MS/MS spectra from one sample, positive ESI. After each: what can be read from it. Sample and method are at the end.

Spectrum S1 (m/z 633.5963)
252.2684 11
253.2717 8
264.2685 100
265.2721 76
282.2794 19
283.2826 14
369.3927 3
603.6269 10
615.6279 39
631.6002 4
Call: Tentative composition C43H78NaO+. Another ion of the same compound would help confirm this. Some main peaks are unassigned, so the spectrum may be mixed. RT = 8.9 min

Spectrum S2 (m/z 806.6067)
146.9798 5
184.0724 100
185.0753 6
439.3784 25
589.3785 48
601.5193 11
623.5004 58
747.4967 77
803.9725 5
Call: Tentative composition C47H85NO7P+. Class: Glycerophospholipids. (p = 0.81). RT = 9.0 min.
Peak formulas, by exact mass: 601.5193: C39H69O4+ | 439.3784: C27H51O4+ | 184.0724: C5H15NO4P+

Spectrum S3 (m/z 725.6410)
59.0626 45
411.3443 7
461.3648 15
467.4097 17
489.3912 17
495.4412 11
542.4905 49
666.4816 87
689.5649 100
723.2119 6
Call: The ion is C43H85N2O6+. Another ion of the same compound would help confirm this. RT = 9.1 min

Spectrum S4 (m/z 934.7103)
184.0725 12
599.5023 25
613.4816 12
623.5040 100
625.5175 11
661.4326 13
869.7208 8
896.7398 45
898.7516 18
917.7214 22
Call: Tentative composition C56H97NNaO8+. Another ion of the same compound would help confirm this. (p = 0.58). RT = 9.5 min.
Peak formulas, by exact mass: 869.7208: C55H97O7+ | 184.0725: C10H11NNaO+

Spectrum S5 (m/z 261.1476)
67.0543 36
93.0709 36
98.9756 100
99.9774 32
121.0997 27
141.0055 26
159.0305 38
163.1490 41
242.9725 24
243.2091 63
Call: Tentative composition C16H21O3+. The call may need more than this one scan. RT = 9.7 min

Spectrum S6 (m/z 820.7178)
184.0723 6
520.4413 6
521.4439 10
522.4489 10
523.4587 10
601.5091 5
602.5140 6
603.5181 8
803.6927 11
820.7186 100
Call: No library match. No confident formula. Neutral losses: NH3 to 803.6927. RT = 9.7 min

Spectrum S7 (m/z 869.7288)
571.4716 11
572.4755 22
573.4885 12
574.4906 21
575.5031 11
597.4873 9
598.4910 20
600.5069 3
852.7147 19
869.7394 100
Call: Tentative composition C55H97O7+. Another ion of the same compound would help confirm this. (p = 0.77). RT = 9.7 min.
Peak formulas, by exact mass: 852.7147: C55H96O6+• | 600.5069: C39H68O4+• | 598.4910: C39H66O4+• | 597.4873: C39H65O4+ | 575.5031: C37H67O4+ | 573.4885: C37H65O4+ | 572.4755: C37H64O4+• | 571.4716: C37H63O4+

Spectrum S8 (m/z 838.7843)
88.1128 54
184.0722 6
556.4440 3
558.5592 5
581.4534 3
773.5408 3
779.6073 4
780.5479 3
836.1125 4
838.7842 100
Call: Tentative composition C52H104NO6+. (p = 0.80). RT = 10.1 min.
Peak formulas, by exact mass: 838.7842: precursor | 184.0722: C9H12O4+•

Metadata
Sample origin: Homo sapiens
Preparation in this study: Serum lipid extraction.
This injection: material: serum; clinical group: benign multiple sclerosis; method: LC-QTOF positive mode
Study: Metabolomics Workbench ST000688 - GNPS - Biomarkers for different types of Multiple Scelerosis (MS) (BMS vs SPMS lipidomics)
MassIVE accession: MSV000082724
